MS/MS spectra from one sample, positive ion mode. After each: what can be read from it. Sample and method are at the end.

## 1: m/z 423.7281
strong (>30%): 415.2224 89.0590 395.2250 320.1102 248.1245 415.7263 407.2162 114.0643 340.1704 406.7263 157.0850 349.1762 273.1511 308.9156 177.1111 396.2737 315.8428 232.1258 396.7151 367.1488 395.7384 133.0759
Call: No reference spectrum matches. Formula: undetermined. Losses from the precursor: HCN to 396.7151. Low-mass fragments fit 89.0590 C4H9O2+. Possible markers: 89.0590 (polyethylene glycol unit). tR 191 s.

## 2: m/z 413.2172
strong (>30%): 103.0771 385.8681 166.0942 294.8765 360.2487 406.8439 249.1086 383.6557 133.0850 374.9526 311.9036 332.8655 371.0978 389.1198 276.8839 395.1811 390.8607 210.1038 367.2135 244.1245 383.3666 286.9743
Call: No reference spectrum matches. Formula: undetermined. Losses from the precursor: CH2O2 to 367.2135. Low-mass fragments fit 103.0771 C5H11O2+. tR 207 s.

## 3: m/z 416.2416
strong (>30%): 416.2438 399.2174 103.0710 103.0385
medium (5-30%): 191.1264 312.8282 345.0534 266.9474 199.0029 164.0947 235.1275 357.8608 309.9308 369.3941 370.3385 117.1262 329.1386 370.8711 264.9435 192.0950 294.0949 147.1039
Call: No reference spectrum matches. Formula: undetermined. Losses from the precursor: NH3 to 399.2174. Low-mass fragments fit 117.1262 C7H17O+, 103.0385 C4H7O3+. tR 168 s.

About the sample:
Source: Homo sapiens
Mass spectrometer: maXis
Extract: ethanol-water 1:1
Clinical group: healthy
Material: facial skin swab
Method: C18 reverse phase, ESI positive, maXis
Project: Shiseido skin samples
Keywords: skin, beauty products
